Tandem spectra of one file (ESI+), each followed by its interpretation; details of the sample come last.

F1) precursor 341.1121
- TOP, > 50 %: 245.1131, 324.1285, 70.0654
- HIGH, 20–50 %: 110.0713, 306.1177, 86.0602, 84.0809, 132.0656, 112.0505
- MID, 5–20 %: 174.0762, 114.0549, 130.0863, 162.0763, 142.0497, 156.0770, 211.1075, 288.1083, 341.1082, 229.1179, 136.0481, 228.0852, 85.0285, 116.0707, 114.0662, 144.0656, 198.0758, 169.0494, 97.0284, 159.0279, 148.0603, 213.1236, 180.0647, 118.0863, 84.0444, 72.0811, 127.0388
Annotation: By mass alone: 144.0656 C6H10NO3+, 142.0497 C6H8NO3+, 132.0656 C5H10NO3+, 130.0863 C6H12NO2+, 118.0863 C5H12NO2+, 116.0707 C5H10NO2+, 114.0662 C4H8N3O+, 114.0549 C5H8NO2+, 112.0505 C4H6N3O+, 110.0713 C5H8N3+, 86.0602 C4H8NO+, 85.0285 C4H5O2+, 84.0809 C5H10N+, 84.0444 C4H6NO+, 72.0811 C4H10N+, 70.0654 C4H8N+. Elutes at 18 s.

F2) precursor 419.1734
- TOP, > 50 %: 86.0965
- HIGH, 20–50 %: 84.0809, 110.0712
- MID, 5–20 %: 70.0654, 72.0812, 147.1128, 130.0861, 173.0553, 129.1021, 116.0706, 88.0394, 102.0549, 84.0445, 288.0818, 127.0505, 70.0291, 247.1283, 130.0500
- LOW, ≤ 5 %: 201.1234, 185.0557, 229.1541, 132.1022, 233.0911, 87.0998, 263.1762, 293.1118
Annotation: By mass alone: 173.0553 C6H9N2O4+, 147.1128 C6H15N2O2+, 130.0500 C5H8NO3+, 127.0505 C5H7N2O2+, 116.0706 C5H10NO2+, 110.0712 C5H8N3+, 102.0549 C4H8NO2+, 88.0394 C3H6NO2+, 86.0965 C5H12N+, 84.0809 C5H10N+, 84.0445 C4H6NO+, 72.0812 C4H10N+, 70.0654 C4H8N+, 70.0291 C3H4NO+. Elutes at 47 s.

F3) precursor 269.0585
- TOP, > 50 %: 225.0694 [C10H13N2O2S+], 148.0393 [C8H6NO2+], 76.0218 [C2H6NS+]
- HIGH, 20–50 %: 121.0760 [C7H9N2+]
- MID, 5–20 %: 140.0706 [C7H10NO2+], 224.1283, 162.0374 [C9H8NS+], 122.0270 [C3H8NO2S+], 132.0114 [C4H6NO2S+], 88.0394 [C3H6NO2+], 226.0725, 106.0651 [C7H8N+], 138.0372 [C7H8NS+], 85.0650 [C5H9O+], 94.0652 [C6H8N+], 122.0600 [C7H8NO+], 211.1440, 58.9955 [C2H3S+]
- LOW, ≤ 5 %: 130.0650 [C9H8N+], 149.0427
Annotation: Ion C11H13N2O4S+, likely [M+H]+ of C11H12N2O4S; structure open. Likely class: Carboxylic acids and derivatives. Elutes at 56 s.

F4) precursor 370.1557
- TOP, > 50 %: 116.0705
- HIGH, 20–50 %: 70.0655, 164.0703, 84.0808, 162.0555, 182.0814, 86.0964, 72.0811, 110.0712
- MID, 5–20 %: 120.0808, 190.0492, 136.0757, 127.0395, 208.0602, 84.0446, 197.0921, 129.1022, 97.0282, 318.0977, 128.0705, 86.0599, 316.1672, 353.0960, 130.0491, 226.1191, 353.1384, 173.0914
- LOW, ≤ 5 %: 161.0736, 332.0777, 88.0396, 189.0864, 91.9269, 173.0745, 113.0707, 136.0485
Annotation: Tentative formulas, best first: C20H21FN3O3+ (94% of fragment height). By mass alone: 130.0491 C5H8NO3+, 127.0395 C6H7O3+, 120.0808 C8H10N+, 116.0705 C5H10NO2+, 110.0712 C5H8N3+, 86.0964 C5H12N+, 86.0599 C4H8NO+, 84.0808 C5H10N+, 84.0446 C4H6NO+, 72.0811 C4H10N+, 70.0655 C4H8N+. Elutes at 82 s.

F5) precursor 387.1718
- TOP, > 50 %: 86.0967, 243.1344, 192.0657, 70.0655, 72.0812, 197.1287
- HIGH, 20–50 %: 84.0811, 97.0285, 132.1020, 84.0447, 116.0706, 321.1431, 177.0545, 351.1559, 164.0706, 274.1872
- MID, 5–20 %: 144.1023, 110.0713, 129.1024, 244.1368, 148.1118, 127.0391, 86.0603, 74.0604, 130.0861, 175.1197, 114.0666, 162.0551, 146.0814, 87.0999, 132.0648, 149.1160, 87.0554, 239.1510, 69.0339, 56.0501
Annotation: Tentative formulas, best first: C21H24FN2O4+ (85% of fragment height). By mass alone: 148.1118 C10H14N+, 146.0814 C6H12NO3+, 144.1023 C7H14NO2+, 132.1020 C6H14NO2+, 132.0648 C5H10NO3+, 129.1024 C6H13N2O+, 127.0391 C6H7O3+, 116.0706 C5H10NO2+, 110.0713 C5H8N3+, 97.0285 C5H5O2+, 87.0554 C3H7N2O+, 86.0967 C5H12N+, 86.0603 C4H8NO+, 84.0811 C5H10N+, 84.0447 C4H6NO+, 74.0604 C3H8NO+, 72.0812 C4H10N+, 70.0655 C4H8N+, 69.0339 C4H5O+, 56.0501 C3H6N+. Elutes at 87 s.

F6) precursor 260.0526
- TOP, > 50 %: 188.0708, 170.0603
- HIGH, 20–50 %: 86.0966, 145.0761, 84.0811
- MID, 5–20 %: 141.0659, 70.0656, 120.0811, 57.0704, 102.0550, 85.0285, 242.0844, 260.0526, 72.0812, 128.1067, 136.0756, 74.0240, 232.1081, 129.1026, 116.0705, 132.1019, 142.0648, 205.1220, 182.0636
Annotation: By mass alone: 141.0659 C6H9N2O2+, 120.0811 C8H10N+, 116.0705 C5H10NO2+, 102.0550 C4H8NO2+, 85.0285 C4H5O2+, 74.0240 C2H4NO2+, 72.0812 C4H10N+, 70.0656 C4H8N+, 57.0704 C4H9+. Elutes at 88 s.

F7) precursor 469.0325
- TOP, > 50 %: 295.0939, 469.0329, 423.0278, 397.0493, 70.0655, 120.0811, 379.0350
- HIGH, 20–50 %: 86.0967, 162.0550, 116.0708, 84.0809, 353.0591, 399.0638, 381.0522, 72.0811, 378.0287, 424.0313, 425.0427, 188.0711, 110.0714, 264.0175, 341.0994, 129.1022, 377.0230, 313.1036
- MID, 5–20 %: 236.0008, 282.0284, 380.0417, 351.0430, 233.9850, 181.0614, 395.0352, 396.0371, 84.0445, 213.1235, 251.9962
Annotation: Neutral losses: CO2 to 425.0427, CH2O2 to 423.0278. By mass alone: 129.1022 C6H13N2O+, 120.0811 C8H10N+, 116.0708 C5H10NO2+, 86.0967 C5H12N+, 84.0809 C5H10N+, 84.0445 C4H6NO+, 72.0811 C4H10N+, 70.0655 C4H8N+. Elutes at 95 s.

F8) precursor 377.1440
- TOP, > 50 %: 377.1452 [C17H21N4O6+ (precursor)], 243.0876
- HIGH, 20–50 %: 323.1963
- MID, 5–20 %: 86.0965 [C5H12N+], 70.0655 [C4H8N+], 244.0911, 200.1281, 69.0338 [C4H5O+], 164.1070 [C10H14NO+], 116.0707 [C5H10NO2+], 185.0922 [C8H13N2O3+], 99.0441 [C5H7O2+], 57.0340 [C3H5O+], 172.0872 [C10H10N3+], 81.0336 [C5H5O+], 324.1992, 359.1304, 216.0773 [C11H10N3O2+]
- LOW, ≤ 5 %: 84.0809 [C5H10N+], 201.1242 [C9H17N2O3+], 71.0494 [C4H7O+], 166.1230 [C10H16NO+], 120.0809 [C8H10N+]
Annotation: [M+H]+ of C17H20N4O6, probably Riboflavin, Cc1cc2nc3c(=O)[nH]c(=O)nc-3n(CC(O)C(O)C(O)CO)c2cc1C. Likely class: Pteridines and derivatives. Elutes at 120 s.
Candidates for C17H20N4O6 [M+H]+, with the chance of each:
- Riboflavin, Cc1cc2nc3c(=O)[nH]c(=O)nc-3n(CC(O)C(O)C(O)CO)c2cc1C, p=0.80
- Cc1cc2nc3[nH]c(=O)n(CC(O)C(O)C(O)CO)c(=O)c3nc2cc1C, p=0.04
- other, p=0.16

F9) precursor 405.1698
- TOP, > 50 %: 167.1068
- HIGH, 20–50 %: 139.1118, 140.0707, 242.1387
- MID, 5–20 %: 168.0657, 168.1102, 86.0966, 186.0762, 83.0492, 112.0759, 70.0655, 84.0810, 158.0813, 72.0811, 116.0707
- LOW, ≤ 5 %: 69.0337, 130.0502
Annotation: Tentative formulas, best first: C17H29N2O7S+ (95% of fragment height). By mass alone: 168.0657 C8H10NO3+, 158.0813 C7H12NO3+, 140.0707 C7H10NO2+, 139.1118 C9H15O+, 116.0707 C5H10NO2+, 112.0759 C6H10NO+, 86.0966 C5H12N+, 84.0810 C5H10N+, 83.0492 C5H7O+, 72.0811 C4H10N+, 70.0655 C4H8N+. Elutes at 138 s.

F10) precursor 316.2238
- TOP, > 50 %: 86.0966 [C5H12N+], 123.0441 [C7H7O2+], 157.1337 [C8H17N2O+]
- HIGH, 20–50 %: 99.0805 [C6H11O+], 185.1287 [C9H17N2O2+], 84.0809 [C5H10N+], 81.0701 [C6H9+]
- MID, 5–20 %: 149.0598 [C9H9O2+], 201.1239 [C9H17N2O3+], 132.1021 [C6H14NO2+], 72.0811 [C4H10N+], 70.0655 [C4H8N+], 133.0647 [C9H9O+], 158.1372, 137.0598 [C8H9O2+], 116.0708 [C5H10NO2+], 155.1181 [C8H15N2O+], 121.0649 [C8H9O+], 87.0999
- LOW, ≤ 5 %: 84.0446 [C4H6NO+], 131.0495 [C9H7O+], 163.0756 [C10H11O2+], 120.0806 [C8H10N+], 156.1387 [C9H18NO+], 175.0759, 189.0911
Annotation: Ion C15H30N3O4+, likely [M+H]+ of C15H29N3O4; structure open. This scan alone may not settle the call. Elutes at 139 s.

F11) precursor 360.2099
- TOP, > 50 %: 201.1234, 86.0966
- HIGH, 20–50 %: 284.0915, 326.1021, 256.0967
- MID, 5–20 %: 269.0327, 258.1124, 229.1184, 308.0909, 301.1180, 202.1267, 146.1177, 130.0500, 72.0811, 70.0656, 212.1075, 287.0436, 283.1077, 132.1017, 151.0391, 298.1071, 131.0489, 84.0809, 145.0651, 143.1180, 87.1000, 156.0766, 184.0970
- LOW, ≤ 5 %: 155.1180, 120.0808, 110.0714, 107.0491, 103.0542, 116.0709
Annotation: By mass alone: 156.0766 C6H10N3O2+, 146.1177 C7H16NO2+, 143.1180 C7H15N2O+, 130.0500 C5H8NO3+, 86.0966 C5H12N+, 84.0809 C5H10N+, 72.0811 C4H10N+, 70.0656 C4H8N+. Elutes at 145 s.

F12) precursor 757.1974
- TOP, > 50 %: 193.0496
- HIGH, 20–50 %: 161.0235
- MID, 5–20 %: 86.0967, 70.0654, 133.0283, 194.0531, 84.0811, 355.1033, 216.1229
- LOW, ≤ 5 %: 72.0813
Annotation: By mass alone: 86.0967 C5H12N+, 84.0811 C5H10N+, 70.0654 C4H8N+. Elutes at 146 s.

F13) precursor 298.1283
- TOP, > 50 %: 181.0860 [C10H13O3+]
- HIGH, 20–50 %: 223.0968 [C12H15O4+]
- MID, 5–20 %: 182.0894
- LOW, ≤ 5 %: 84.0810 [C5H10N+], 181.1323
Annotation: Ion formula probably C14H20NO6+. Elutes at 147 s.

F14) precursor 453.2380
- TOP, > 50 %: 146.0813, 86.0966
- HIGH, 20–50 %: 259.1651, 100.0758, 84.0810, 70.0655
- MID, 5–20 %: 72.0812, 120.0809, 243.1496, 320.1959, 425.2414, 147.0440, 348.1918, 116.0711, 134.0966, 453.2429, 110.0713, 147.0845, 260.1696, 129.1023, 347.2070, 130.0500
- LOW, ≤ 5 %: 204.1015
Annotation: By mass alone: 146.0813 C6H12NO3+, 134.0966 C9H12N+, 130.0500 C5H8NO3+, 129.1023 C6H13N2O+, 120.0809 C8H10N+, 116.0711 C5H10NO2+, 110.0713 C5H8N3+, 100.0758 C5H10NO+, 86.0966 C5H12N+, 84.0810 C5H10N+, 72.0812 C4H10N+, 70.0655 C4H8N+. Elutes at 151 s.

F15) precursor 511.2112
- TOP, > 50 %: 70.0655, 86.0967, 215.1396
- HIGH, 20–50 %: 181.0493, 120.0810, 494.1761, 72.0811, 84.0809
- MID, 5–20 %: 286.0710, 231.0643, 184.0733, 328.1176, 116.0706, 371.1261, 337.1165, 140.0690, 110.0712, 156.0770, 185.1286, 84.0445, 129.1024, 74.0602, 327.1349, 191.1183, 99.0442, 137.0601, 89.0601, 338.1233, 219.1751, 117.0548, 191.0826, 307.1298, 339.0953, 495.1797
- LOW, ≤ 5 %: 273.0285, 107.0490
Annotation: By mass alone: 129.1024 C6H13N2O+, 120.0810 C8H10N+, 117.0548 C5H9O3+, 116.0706 C5H10NO2+, 110.0712 C5H8N3+, 99.0442 C5H7O2+, 89.0601 C4H9O2+, 86.0967 C5H12N+, 84.0809 C5H10N+, 84.0445 C4H6NO+, 74.0602 C3H8NO+, 72.0811 C4H10N+, 70.0655 C4H8N+. Elutes at 166 s.

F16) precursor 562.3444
- TOP, > 50 %: 293.0418, 89.0599 [C4H9O2+]
- HIGH, 20–50 %: 133.0861 [C6H13O3+], 86.0966, 120.0810
- MID, 5–20 %: 70.0654, 177.0550 [C10H9O3+], 87.0443 [C4H7O2+], 84.0811, 72.0810, 151.0393 [C8H7O3+], 95.0491 [C6H7O+], 111.0441 [C6H7O2+], 129.1023, 137.0597 [C8H9O2+], 177.1125 [C8H17O4+], 73.0289 [C3H5O2+], 294.0449
Annotation: Ion formula probably C24H52NO13+. The call may need more than this one scan. Elutes at 171 s.

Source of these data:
Organism or sample type: Mus musculus
Mass spectrometer: Q Exactive
Study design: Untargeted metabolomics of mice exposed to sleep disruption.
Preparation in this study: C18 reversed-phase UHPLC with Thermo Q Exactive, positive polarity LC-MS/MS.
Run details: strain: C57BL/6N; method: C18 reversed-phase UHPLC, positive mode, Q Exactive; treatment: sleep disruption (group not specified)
Title: ONR MouseStudy
Repository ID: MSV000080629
